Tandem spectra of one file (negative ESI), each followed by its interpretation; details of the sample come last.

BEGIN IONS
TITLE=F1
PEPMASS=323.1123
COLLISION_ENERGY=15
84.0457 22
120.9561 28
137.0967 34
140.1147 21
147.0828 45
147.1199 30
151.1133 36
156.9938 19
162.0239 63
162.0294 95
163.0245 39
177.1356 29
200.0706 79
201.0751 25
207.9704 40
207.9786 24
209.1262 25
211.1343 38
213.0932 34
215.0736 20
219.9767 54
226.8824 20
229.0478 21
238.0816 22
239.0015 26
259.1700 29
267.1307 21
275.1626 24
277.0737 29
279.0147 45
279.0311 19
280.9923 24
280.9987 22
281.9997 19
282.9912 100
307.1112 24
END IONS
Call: Ion formula probably C16H19O7-. Another ion of the same compound would help confirm this. Some main peaks are unassigned, so the spectrum may be mixed. Observed at 385 s.

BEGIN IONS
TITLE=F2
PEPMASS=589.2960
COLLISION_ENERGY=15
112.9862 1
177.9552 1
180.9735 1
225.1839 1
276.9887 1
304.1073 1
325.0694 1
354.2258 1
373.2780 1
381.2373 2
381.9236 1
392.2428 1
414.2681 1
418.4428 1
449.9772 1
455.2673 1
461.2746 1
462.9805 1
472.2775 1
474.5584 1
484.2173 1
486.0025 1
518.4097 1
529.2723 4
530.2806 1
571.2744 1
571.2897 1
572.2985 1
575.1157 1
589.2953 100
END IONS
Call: Ion formula probably C30H46NaO10-. Another ion of the same compound would help confirm this. Observed at 450 s.

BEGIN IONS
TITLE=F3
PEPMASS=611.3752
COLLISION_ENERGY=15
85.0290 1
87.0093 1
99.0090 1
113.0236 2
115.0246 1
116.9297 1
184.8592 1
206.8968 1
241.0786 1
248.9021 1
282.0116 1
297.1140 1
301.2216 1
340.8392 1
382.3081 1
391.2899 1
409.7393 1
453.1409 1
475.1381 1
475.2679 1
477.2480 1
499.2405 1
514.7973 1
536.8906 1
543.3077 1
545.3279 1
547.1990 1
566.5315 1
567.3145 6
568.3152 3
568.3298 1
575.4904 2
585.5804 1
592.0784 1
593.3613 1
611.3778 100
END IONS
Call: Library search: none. No formula scored well. Observed at 450 s.

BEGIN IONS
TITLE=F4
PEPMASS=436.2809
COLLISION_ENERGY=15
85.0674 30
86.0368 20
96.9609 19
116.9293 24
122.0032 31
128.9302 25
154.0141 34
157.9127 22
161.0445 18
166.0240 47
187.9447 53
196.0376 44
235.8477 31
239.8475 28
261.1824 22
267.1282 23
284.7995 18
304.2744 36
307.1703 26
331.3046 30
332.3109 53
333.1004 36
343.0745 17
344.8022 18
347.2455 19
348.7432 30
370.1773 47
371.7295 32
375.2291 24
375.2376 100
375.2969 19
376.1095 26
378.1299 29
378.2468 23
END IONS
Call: The ion is C21H43NO6P-. A better scan would help confirm this. Some main peaks are unassigned, so the spectrum may be mixed. Observed at 541 s.

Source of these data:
MS platform: Waters SYNAPT G2-S
